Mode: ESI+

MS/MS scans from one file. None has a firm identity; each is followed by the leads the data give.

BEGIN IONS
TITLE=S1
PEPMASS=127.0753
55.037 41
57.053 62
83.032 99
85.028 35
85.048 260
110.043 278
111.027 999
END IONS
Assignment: C7H11O2+; most likely C7H10O2 as [M+H]+. No structure assigned. Much of the strong signal is not assigned to this ion.

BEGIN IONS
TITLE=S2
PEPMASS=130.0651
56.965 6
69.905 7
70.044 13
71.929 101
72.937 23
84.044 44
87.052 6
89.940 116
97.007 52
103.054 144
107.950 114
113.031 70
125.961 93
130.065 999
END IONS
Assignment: Best ion formula, uncertain: C9H8N+.

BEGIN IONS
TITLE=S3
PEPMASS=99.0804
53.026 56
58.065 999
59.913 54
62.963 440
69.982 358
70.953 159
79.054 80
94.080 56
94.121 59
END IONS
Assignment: Best ion formula, uncertain: C6H11O+.

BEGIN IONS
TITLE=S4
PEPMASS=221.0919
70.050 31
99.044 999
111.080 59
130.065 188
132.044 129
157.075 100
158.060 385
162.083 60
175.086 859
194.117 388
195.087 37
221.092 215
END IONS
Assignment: C11H13N2O3+; most likely C11H12N2O3 as [M+H]+. No structure assigned. Estimated probability 0.88.
Fragment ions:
  m/z 221.092 C11H13N2O3+ precursor
  m/z 175.086 C10H11N2O+
  m/z 158.060 C10H8NO+
  m/z 157.075 C10H9N2+
  m/z 132.044 C8H6NO+
  m/z 130.065 C9H8N+
  m/z 111.080 C7H11O+
  m/z 99.044 C5H7O2+
Ranked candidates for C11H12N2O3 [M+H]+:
  Oxindolylalanine, NC(CC1C(=O)Nc2ccccc21)C(=O)O: 0.48
  O=C(O)C1CC2c3ccccc3NOC2N1: 0.04
  other: 0.48

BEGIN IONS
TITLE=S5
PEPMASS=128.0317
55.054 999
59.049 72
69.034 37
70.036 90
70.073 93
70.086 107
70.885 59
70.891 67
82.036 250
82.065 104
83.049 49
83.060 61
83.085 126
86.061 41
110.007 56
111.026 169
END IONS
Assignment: Small ions: 59.049 C3H7O+.

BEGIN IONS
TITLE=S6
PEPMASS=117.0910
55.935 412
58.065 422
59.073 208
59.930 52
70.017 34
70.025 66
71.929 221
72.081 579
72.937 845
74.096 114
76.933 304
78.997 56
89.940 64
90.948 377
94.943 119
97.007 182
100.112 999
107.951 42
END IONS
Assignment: Best ion formula, uncertain: C6H13O2+. This spectrum alone may not be enough to confirm it. Much of the strong signal is not assigned to this ion.

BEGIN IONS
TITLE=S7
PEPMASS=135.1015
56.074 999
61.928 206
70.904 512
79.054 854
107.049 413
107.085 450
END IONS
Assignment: C6H15O3+; most likely C6H14O3 as [M+H]+. No structure assigned.

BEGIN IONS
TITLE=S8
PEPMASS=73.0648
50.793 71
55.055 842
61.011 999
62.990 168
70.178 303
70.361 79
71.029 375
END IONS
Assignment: C4H9O+; most likely C4H8O as [M+H]+. No structure assigned.
